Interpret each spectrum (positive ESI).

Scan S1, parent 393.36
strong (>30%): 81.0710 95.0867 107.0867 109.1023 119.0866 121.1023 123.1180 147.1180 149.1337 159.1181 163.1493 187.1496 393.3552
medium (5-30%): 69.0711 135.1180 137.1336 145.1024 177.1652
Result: Low-mass fragments fit 163.1493 C12H19+, 149.1337 C11H17+, 137.1336 C10H17+, 119.0866 C9H11+, 109.1023 C8H13+, 107.0867 C8H11+, 95.0867 C7H11+, 81.0710 C6H9+, 69.0711 C5H9+. Retention 7.7 min.

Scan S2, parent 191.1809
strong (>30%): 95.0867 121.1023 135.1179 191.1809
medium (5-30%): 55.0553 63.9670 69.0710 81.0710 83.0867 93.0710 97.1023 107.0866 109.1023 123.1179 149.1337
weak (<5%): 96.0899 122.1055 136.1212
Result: Low-mass fragments fit 149.1337 C11H17+, 109.1023 C8H13+, 107.0866 C8H11+, 97.1023 C7H13+, 95.0867 C7H11+, 93.0710 C7H9+, 83.0867 C6H11+, 81.0710 C6H9+, 69.0710 C5H9+, 55.0553 C4H7+. Retention 7.8 min.

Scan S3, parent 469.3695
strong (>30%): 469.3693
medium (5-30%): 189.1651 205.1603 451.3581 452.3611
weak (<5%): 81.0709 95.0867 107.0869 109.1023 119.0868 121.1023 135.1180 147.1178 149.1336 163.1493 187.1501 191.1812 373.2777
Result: Low-mass fragments fit 163.1493 C12H19+, 149.1336 C11H17+, 119.0868 C9H11+, 109.1023 C8H13+, 107.0869 C8H11+, 95.0867 C7H11+, 81.0709 C6H9+. Retention 7.8 min.

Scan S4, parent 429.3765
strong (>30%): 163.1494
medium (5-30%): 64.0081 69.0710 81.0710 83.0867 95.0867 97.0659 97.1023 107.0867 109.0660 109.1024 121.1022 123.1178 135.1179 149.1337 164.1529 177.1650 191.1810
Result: Low-mass fragments fit 163.1494 C12H19+, 149.1337 C11H17+, 109.1024 C8H13+, 109.0660 C7H9O+, 107.0867 C8H11+, 97.1023 C7H13+, 97.0659 C6H9O+, 95.0867 C7H11+, 83.0867 C6H11+, 81.0710 C6H9+, 69.0710 C5H9+. Retention 7.8 min.

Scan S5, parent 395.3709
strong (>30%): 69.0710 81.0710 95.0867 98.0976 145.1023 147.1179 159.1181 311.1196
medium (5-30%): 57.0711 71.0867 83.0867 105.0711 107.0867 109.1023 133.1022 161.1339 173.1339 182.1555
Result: Low-mass fragments fit 173.1339 C13H17+, 161.1339 C12H17+, 109.1023 C8H13+, 107.0867 C8H11+, 105.0711 C8H9+, 98.0976 C6H12N+, 95.0867 C7H11+, 83.0867 C6H11+, 81.0710 C6H9+, 71.0867 C5H11+, 69.0710 C5H9+, 57.0711 C4H9+. Retention 7.7 min.

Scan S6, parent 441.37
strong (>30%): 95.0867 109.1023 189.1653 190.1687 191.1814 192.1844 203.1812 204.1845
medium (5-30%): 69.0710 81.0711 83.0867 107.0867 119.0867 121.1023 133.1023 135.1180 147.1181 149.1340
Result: Low-mass fragments fit 149.1340 C11H17+, 119.0867 C9H11+, 109.1023 C8H13+, 107.0867 C8H11+, 95.0867 C7H11+, 83.0867 C6H11+, 81.0711 C6H9+, 69.0710 C5H9+. Retention 7.9 min.

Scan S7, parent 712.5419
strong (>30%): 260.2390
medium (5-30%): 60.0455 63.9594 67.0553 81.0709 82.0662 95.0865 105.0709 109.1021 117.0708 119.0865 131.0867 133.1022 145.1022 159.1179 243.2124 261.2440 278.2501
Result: Low-mass fragments fit 131.0867 C10H11+, 119.0865 C9H11+, 117.0708 C9H9+, 109.1021 C8H13+, 105.0709 C8H9+, 95.0865 C7H11+, 82.0662 C5H8N+, 81.0709 C6H9+, 67.0553 C5H7+, 60.0455 C2H6NO+. Retention 8.0 min.

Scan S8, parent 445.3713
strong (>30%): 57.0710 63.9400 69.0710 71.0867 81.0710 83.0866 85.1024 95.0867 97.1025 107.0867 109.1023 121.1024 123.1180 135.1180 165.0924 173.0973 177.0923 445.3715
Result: Low-mass fragments fit 109.1023 C8H13+, 107.0867 C8H11+, 97.1025 C7H13+, 95.0867 C7H11+, 85.1024 C6H13+, 83.0866 C6H11+, 81.0710 C6H9+, 71.0867 C5H11+, 69.0710 C5H9+, 57.0710 C4H9+. Retention 7.9 min.

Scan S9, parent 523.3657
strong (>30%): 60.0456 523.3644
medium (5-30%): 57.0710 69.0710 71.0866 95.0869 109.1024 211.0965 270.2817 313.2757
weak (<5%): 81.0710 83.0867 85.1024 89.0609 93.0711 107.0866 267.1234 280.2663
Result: Low-mass fragments fit 109.1024 C8H13+, 107.0866 C8H11+, 95.0869 C7H11+, 93.0711 C7H9+, 89.0609 C4H9O2+, 85.1024 C6H13+, 83.0867 C6H11+, 81.0710 C6H9+, 71.0866 C5H11+, 69.0710 C5H9+, 60.0456 C2H6NO+, 57.0710 C4H9+. Retention 7.9 min.

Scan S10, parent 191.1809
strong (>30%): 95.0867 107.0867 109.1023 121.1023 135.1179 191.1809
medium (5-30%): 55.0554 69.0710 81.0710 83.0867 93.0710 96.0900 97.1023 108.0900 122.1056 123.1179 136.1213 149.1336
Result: Low-mass fragments fit 149.1336 C11H17+, 109.1023 C8H13+, 107.0867 C8H11+, 97.1023 C7H13+, 95.0867 C7H11+, 93.0710 C7H9+, 83.0867 C6H11+, 81.0710 C6H9+, 69.0710 C5H9+, 55.0554 C4H7+. Retention 7.8 min.

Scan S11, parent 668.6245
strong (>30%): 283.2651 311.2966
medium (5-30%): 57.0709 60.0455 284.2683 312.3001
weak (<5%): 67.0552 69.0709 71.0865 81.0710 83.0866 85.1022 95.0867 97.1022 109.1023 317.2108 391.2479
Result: Low-mass fragments fit 60.0455 C2H6NO+, 57.0709 C4H9+. Retention 8.0 min.

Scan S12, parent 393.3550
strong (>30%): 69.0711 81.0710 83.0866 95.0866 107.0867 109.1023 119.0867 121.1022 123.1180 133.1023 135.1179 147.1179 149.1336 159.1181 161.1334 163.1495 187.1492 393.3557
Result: Low-mass fragments fit 163.1495 C12H19+, 161.1334 C12H17+, 149.1336 C11H17+, 119.0867 C9H11+, 109.1023 C8H13+, 107.0867 C8H11+, 95.0866 C7H11+, 83.0866 C6H11+, 81.0710 C6H9+, 69.0711 C5H9+. Retention 7.8 min.

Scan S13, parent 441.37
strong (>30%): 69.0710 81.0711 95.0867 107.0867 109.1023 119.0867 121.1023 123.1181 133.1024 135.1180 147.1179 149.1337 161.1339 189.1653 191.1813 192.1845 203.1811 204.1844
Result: Low-mass fragments fit 161.1339 C12H17+, 149.1337 C11H17+, 119.0867 C9H11+, 109.1023 C8H13+, 107.0867 C8H11+, 95.0867 C7H11+, 81.0711 C6H9+, 69.0710 C5H9+. Retention 7.9 min.

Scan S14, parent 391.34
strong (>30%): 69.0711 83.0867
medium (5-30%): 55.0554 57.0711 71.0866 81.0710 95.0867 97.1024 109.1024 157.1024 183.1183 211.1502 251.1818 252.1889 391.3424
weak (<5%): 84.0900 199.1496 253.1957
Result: Low-mass fragments fit 157.1024 C12H13+, 109.1024 C8H13+, 97.1024 C7H13+, 95.0867 C7H11+, 83.0867 C6H11+, 81.0710 C6H9+, 71.0866 C5H11+, 69.0711 C5H9+, 57.0711 C4H9+, 55.0554 C4H7+. Retention 7.8 min.

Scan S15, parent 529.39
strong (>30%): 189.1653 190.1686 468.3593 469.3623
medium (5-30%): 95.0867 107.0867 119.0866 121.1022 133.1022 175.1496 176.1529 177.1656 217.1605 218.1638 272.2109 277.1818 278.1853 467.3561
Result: Low-mass fragments fit 119.0866 C9H11+, 107.0867 C8H11+, 95.0867 C7H11+. Retention 7.7 min.

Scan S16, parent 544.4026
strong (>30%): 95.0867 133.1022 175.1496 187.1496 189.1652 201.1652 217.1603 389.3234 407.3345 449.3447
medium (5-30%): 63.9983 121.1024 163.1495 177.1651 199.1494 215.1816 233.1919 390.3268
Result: Low-mass fragments fit 163.1495 C12H19+, 95.0867 C7H11+. Retention 7.9 min.

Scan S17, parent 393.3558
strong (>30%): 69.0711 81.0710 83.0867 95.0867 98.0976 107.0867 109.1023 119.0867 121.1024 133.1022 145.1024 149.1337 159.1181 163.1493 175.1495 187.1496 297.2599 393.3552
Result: Low-mass fragments fit 163.1493 C12H19+, 149.1337 C11H17+, 119.0867 C9H11+, 109.1023 C8H13+, 107.0867 C8H11+, 98.0976 C6H12N+, 95.0867 C7H11+, 83.0867 C6H11+, 81.0710 C6H9+, 69.0711 C5H9+. Retention 7.9 min.

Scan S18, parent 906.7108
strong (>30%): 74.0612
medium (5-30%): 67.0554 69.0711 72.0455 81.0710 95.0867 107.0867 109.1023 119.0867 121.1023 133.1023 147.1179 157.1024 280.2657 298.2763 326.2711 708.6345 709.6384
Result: Low-mass fragments fit 157.1024 C12H13+, 119.0867 C9H11+, 109.1023 C8H13+, 107.0867 C8H11+, 95.0867 C7H11+, 81.0710 C6H9+, 74.0612 C3H8NO+, 72.0455 C3H6NO+, 69.0711 C5H9+, 67.0554 C5H7+. Retention 7.9 min.

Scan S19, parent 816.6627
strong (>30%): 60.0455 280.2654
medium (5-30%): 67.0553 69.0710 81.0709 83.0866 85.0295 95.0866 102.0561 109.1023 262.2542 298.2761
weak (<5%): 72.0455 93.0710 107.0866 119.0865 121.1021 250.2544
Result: Low-mass fragments fit 109.1023 C8H13+, 102.0561 C4H8NO2+, 95.0866 C7H11+, 85.0295 C4H5O2+, 83.0866 C6H11+, 81.0709 C6H9+, 69.0710 C5H9+, 67.0553 C5H7+, 60.0455 C2H6NO+. Retention 8.0 min.

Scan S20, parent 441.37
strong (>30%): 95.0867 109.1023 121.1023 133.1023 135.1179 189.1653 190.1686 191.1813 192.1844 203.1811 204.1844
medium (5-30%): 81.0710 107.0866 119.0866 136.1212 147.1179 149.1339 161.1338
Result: Low-mass fragments fit 161.1338 C12H17+, 149.1339 C11H17+, 119.0866 C9H11+, 109.1023 C8H13+, 107.0866 C8H11+, 95.0867 C7H11+, 81.0710 C6H9+. Retention 7.7 min.

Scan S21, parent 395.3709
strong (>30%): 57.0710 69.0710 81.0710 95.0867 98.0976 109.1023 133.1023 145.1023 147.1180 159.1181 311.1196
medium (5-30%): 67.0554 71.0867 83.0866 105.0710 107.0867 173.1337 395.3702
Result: Low-mass fragments fit 173.1337 C13H17+, 109.1023 C8H13+, 107.0867 C8H11+, 105.0710 C8H9+, 98.0976 C6H12N+, 95.0867 C7H11+, 83.0866 C6H11+, 81.0710 C6H9+, 71.0867 C5H11+, 69.0710 C5H9+, 67.0554 C5H7+, 57.0710 C4H9+. Retention 7.9 min.

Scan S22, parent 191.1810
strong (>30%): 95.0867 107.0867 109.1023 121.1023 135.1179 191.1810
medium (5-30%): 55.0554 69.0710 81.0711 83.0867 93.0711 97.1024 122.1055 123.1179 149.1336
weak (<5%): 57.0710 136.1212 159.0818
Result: Low-mass fragments fit 149.1336 C11H17+, 109.1023 C8H13+, 107.0867 C8H11+, 97.1024 C7H13+, 95.0867 C7H11+, 93.0711 C7H9+, 83.0867 C6H11+, 81.0711 C6H9+, 69.0710 C5H9+, 57.0710 C4H9+, 55.0554 C4H7+. Retention 7.8 min.

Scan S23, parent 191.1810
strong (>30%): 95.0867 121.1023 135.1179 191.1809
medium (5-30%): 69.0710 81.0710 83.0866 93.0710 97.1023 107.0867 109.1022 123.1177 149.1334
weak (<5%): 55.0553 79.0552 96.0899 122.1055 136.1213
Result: Low-mass fragments fit 149.1334 C11H17+, 109.1022 C8H13+, 107.0867 C8H11+, 97.1023 C7H13+, 95.0867 C7H11+, 93.0710 C7H9+, 83.0866 C6H11+, 81.0710 C6H9+, 69.0710 C5H9+, 55.0553 C4H7+. Retention 7.9 min.

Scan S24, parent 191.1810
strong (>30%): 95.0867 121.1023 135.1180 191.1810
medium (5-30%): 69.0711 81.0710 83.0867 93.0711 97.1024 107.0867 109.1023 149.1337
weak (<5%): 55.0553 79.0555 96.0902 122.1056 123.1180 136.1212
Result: Low-mass fragments fit 149.1337 C11H17+, 109.1023 C8H13+, 107.0867 C8H11+, 97.1024 C7H13+, 95.0867 C7H11+, 93.0711 C7H9+, 83.0867 C6H11+, 81.0710 C6H9+, 69.0711 C5H9+, 55.0553 C4H7+. Retention 7.9 min.

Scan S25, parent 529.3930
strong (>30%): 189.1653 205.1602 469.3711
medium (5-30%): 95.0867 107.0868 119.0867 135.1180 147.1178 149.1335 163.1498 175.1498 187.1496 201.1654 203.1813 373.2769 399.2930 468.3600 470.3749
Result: Low-mass fragments fit 163.1498 C12H19+, 149.1335 C11H17+, 119.0867 C9H11+, 107.0868 C8H11+, 95.0867 C7H11+. Retention 7.9 min.

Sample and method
Organism or sample type: Euphorbiaceae
Instrument: Q-Exactive Plus
Preparation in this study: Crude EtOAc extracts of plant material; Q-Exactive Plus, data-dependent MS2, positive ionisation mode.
Setting: New Caledonia
Extract: ethyl acetate
Method: Q-Exactive Plus, ddMS2, positive mode
Material: plant crude extract
Title: New Caledonian Euphorbiaceae part1
